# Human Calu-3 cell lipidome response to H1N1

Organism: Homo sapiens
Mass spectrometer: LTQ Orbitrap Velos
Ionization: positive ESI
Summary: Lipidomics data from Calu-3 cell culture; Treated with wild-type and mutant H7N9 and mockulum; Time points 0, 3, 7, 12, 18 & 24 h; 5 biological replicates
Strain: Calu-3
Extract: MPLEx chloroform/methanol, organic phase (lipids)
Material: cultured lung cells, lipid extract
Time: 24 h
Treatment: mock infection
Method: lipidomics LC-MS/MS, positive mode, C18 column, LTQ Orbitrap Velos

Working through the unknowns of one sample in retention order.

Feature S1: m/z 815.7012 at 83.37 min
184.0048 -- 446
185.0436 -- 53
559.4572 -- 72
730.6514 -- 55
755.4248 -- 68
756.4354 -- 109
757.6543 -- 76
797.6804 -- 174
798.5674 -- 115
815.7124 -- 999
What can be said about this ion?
Best ion formula, uncertain: C47H96N2O6P+.

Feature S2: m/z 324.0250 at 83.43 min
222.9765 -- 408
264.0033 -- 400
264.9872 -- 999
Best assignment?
Neutral losses: C2H4O2 to 264.0033. Formula candidates: C8H16KNO8P+ (100% of fragment height). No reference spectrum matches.

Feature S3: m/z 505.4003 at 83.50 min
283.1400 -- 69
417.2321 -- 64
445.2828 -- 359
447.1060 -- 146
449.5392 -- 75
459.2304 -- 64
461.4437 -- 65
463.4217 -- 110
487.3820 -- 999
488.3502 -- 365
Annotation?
Best ion formula, uncertain: C30H53N2O4+.

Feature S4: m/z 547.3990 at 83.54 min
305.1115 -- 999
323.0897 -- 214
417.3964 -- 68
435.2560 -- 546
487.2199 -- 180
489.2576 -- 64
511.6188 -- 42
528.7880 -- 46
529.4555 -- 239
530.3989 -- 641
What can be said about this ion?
Ion formula C33H55O6+; adduct and structure open. A better scan would help confirm this. Some main peaks are unassigned, so the spectrum may be mixed.

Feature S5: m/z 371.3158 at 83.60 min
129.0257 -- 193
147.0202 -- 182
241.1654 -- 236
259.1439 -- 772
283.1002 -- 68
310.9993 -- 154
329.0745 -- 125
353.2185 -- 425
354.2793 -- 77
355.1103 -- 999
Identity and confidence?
Ion formula C22H43O4+; adduct and structure open. A better scan would help confirm this. Some main peaks are unassigned, so the spectrum may be mixed.

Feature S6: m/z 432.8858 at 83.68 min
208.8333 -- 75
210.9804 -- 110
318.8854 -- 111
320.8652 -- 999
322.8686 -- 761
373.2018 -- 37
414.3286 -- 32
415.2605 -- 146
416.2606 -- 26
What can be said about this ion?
Likely inorganic or metal-containing ion. A better scan would help confirm this. Estimated probability 0.78.

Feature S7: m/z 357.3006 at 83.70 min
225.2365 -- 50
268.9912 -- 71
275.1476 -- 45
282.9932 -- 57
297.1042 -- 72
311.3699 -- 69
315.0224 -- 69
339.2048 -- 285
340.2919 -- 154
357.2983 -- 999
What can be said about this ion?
Best ion formula, uncertain: C21H41O4+. A better scan would help confirm this.

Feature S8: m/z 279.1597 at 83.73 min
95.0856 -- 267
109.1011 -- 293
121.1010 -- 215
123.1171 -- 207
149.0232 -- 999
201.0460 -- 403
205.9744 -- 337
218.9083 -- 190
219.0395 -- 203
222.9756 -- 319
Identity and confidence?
Best ion formula, uncertain: C16H23O4+. Estimated probability 0.84.
Structure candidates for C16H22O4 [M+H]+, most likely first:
- Dibutyl phthalate, CCCCOC(=O)c1ccccc1C(=O)OCCCC (10%)
- none of these (90%)
Annotated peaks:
- 95.0856 C7H11+
- 109.1011 C8H13+
- 121.1010 C9H13+
- 123.1171 C9H15+
- 149.0232 C8H5O3+

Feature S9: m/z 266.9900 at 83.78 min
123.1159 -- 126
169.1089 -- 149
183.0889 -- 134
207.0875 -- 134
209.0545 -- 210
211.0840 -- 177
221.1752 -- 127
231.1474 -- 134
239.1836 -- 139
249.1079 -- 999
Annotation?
Likely inorganic or metal-containing ion. A better scan would help confirm this. Estimated probability 0.78.

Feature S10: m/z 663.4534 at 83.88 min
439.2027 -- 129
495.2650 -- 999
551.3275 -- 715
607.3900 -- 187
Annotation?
[M+H]+ of C42H63O4P, probably Tris(2,4-di-tert-butylphenyl)phosphate, CC(C)(C)c1ccc(OP(=O)(Oc2ccc(C(C)(C)C)cc2C(C)(C)C)Oc2ccc(C(C)(C)C)cc2C(C)(C)C)c(C(C)(C)C)c1. Class: Organic phosphoric acids and derivatives. Estimated probability 0.80.
Structure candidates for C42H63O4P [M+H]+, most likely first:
- Tris(2,4-di-tert-butylphenyl)phosphate, CC(C)(C)c1ccc(OP(=O)(Oc2ccc(C(C)(C)C)cc2C(C)(C)C)Oc2ccc(C(C)(C)C)cc2C(C)(C)C)c(C(C)(C)C)c1 (80%)
- tris(3,5-ditert-butylphenyl) phosphate, CC(C)(C)c1cc(OP(=O)(Oc2cc(C(C)(C)C)cc(C(C)(C)C)c2)Oc2cc(C(C)(C)C)cc(C(C)(C)C)c2)cc(C(C)(C)C)c1 (4%)
- none of these (16%)
Annotated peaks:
- 439.2027 C26H32O4P+
- 495.2650 C30H40O4P+
- 551.3275 C34H48O4P+
- 607.3900 C38H56O4P+

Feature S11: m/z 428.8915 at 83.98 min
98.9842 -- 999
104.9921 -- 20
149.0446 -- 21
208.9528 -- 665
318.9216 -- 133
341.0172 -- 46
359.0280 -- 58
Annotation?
[M+H]+ of C9H15Cl6O4P; probably Tris(1,3-dichloro-2-propyl) phosphate, O=P(OC(CCl)CCl)(OC(CCl)CCl)OC(CCl)CCl or a near isomer. Class: Organic phosphoric acids and derivatives. Estimated probability 0.77.
Structure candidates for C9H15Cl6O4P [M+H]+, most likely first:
- Tris(1,3-dichloro-2-propyl) phosphate, O=P(OC(CCl)CCl)(OC(CCl)CCl)OC(CCl)CCl (40%)
- none of these (60%)
Annotated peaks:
- 208.9528 C3H8Cl2O4P+

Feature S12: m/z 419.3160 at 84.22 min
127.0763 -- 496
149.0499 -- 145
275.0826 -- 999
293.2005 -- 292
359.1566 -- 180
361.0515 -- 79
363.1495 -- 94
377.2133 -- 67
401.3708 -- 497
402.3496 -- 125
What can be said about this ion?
Best ion formula, uncertain: C26H43O4+. A better scan would help confirm this. Some main peaks are unassigned, so the spectrum may be mixed.

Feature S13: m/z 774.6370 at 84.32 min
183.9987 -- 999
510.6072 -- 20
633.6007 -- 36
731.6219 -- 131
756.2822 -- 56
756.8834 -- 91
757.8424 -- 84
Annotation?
Best ion formula, uncertain: C44H89NO7P+. A better scan would help confirm this.

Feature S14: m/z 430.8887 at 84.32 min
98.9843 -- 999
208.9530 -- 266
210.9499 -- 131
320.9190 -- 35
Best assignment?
Likely inorganic or metal-containing ion. Estimated probability 0.80.

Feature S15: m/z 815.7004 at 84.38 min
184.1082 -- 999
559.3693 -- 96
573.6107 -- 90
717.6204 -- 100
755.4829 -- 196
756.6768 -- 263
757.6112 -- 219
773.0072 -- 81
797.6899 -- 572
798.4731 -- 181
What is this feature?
Best ion formula, uncertain: C47H96N2O6P+.

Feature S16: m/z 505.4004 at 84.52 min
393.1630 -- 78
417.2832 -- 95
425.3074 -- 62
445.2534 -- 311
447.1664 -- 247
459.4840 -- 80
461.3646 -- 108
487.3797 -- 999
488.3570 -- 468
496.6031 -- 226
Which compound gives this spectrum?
Best ion formula, uncertain: C30H53N2O4+. A better scan would help confirm this.

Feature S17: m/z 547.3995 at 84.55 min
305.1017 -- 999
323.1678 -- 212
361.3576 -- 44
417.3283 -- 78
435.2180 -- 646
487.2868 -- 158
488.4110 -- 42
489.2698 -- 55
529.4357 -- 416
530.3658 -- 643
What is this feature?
Ion formula C33H55O6+; adduct and structure open. A better scan would help confirm this. Some main peaks are unassigned, so the spectrum may be mixed.

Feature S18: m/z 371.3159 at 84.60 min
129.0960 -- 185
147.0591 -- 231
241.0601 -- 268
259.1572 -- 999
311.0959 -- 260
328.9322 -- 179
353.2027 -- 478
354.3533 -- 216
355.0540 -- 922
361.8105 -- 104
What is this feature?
Ion formula C22H43O4+; adduct and structure open. A better scan would help confirm this. Some main peaks are unassigned, so the spectrum may be mixed.

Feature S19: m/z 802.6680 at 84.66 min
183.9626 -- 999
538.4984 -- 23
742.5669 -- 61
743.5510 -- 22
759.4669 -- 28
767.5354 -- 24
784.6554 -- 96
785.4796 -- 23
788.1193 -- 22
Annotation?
Best ion formula, uncertain: C46H93NO7P+. A better scan would help confirm this.

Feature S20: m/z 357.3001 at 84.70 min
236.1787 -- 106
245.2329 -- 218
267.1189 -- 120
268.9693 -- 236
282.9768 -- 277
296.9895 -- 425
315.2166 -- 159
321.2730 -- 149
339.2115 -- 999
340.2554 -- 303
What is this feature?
Best ion formula, uncertain: C21H41O4+. A better scan would help confirm this.

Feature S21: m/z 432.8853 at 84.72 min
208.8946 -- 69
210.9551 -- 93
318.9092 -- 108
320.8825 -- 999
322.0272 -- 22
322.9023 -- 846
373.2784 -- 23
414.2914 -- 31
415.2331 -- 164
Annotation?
Likely inorganic or metal-containing ion. A better scan would help confirm this. Estimated probability 0.78.

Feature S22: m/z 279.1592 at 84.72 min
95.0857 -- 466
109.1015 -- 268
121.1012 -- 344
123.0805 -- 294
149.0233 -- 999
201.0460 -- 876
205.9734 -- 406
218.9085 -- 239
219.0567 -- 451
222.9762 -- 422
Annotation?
Likely formula C16H22O4 ([M+H]+, ion C16H23O4+).

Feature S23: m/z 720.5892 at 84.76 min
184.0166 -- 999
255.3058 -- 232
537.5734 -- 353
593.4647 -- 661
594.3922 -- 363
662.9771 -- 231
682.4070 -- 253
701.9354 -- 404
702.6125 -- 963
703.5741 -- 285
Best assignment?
Best ion formula, uncertain: C40H83NO7P+.

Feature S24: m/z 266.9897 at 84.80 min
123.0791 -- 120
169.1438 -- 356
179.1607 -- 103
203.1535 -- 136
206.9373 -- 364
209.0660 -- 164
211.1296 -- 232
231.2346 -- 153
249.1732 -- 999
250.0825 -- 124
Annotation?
Likely inorganic or metal-containing ion. A better scan would help confirm this. Estimated probability 0.78.

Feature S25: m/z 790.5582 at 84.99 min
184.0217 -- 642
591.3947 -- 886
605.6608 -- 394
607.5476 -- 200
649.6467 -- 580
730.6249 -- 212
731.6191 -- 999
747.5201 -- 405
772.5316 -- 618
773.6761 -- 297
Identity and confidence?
Ion formula C42H81NO10P+; adduct and structure open. A better scan would help confirm this.

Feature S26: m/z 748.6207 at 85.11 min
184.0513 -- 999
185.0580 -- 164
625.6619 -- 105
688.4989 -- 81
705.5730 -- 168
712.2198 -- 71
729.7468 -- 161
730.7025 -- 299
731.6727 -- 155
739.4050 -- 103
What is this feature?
Probably PC O-34:0, C42H86NO7P, as [M+H]+. Estimated probability 0.74.
Annotated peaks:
- 185.0580 C5H14O5P+

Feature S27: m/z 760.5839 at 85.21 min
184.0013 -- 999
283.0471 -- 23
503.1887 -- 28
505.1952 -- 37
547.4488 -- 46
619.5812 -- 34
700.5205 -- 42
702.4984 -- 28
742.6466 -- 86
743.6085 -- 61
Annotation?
Tentatively the lipid PC 34:1 (C42H82NO8P, [M+H]+). Estimated probability 0.58.
Annotated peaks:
- 184.0013 C3H7NO6P+
- 547.4488 C31H64O5P+

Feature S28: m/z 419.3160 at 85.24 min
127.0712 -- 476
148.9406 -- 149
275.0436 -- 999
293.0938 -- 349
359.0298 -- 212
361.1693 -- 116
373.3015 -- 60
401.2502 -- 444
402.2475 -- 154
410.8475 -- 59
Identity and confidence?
Best ion formula, uncertain: C26H43O4+. A better scan would help confirm this. Some main peaks are unassigned, so the spectrum may be mixed.

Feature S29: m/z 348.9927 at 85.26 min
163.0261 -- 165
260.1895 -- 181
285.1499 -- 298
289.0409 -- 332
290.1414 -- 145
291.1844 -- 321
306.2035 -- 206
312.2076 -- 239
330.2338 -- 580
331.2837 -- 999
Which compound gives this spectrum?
Likely inorganic or metal-containing ion. A better scan would help confirm this. Estimated probability 0.78.

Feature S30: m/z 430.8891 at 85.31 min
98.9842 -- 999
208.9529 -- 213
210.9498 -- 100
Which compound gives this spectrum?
Likely inorganic or metal-containing ion. Estimated probability 0.80.

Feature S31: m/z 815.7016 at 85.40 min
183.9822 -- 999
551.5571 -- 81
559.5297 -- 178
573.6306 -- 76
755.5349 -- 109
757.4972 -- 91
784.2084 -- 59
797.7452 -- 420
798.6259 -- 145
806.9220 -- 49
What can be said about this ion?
Best ion formula, uncertain: C47H96N2O6P+. A better scan would help confirm this.

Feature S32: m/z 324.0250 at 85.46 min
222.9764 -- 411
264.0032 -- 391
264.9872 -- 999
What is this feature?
Neutral losses: C2H4O2 to 264.0032. Formula candidates: C8H16KNO8P+ (100% of fragment height). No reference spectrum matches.

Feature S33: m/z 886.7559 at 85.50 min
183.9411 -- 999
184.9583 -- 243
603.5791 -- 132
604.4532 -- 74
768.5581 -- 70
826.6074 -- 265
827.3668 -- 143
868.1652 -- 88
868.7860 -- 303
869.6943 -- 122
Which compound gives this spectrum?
Best ion formula, uncertain: C52H103NO7P+. What was isolated is the M+2 isotope of that ion.

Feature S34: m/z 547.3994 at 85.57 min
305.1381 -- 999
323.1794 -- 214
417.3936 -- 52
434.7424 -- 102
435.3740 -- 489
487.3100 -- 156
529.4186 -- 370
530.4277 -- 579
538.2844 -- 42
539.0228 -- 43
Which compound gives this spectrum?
Best ion formula, uncertain: C33H55O6+. Some main peaks are unassigned, so the spectrum may be mixed.
